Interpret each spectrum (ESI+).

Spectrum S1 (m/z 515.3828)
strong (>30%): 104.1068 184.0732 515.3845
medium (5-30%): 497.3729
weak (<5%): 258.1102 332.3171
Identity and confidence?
Losses from the precursor: H2O to 497.3729. Low-mass fragments fit 104.1068 C5H14NO+. Possible markers: 104.1068 (choline). RT 7.2 min.

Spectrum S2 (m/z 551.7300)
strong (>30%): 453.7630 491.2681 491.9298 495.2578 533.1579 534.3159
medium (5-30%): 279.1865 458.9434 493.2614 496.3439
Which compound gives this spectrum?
Reads as inorganic or metal-containing ion. A better scan would help confirm this. RT 1.1 min.

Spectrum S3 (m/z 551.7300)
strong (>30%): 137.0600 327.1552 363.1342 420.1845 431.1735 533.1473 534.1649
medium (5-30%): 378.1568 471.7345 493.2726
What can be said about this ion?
Reads as inorganic or metal-containing ion. A better scan would help confirm this. RT 0.4 min.

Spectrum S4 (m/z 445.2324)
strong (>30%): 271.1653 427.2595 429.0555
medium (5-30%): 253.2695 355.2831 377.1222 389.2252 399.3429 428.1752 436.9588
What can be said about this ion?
Best ion formula, uncertain: C24H33N2O6+. RT 3.7 min.

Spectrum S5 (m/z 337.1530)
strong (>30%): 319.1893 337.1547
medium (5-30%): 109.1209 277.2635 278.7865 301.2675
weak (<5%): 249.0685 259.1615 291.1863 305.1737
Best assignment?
Best ion formula, uncertain: C16H27NaO4P+. Another ion of the same compound would help confirm this. RT 6.2 min.

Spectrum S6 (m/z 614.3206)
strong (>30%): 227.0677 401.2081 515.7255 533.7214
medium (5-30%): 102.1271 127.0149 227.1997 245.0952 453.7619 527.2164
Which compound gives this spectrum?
Best ion formula, uncertain: C36H44N3O6+. RT 4.0 min.

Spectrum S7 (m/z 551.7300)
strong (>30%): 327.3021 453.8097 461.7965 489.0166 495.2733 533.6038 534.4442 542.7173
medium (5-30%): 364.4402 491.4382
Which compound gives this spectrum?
Reads as inorganic or metal-containing ion. A better scan would help confirm this. RT 1.9 min.

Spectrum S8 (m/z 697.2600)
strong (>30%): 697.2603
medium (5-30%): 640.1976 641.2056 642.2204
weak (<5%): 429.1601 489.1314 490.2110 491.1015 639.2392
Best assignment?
No annotation. RT 6.9 min.

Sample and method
Instrument: LTQ Velos ETD
Run type: pooled QC
Method: lipidomics LC-MS/MS positive mode
Data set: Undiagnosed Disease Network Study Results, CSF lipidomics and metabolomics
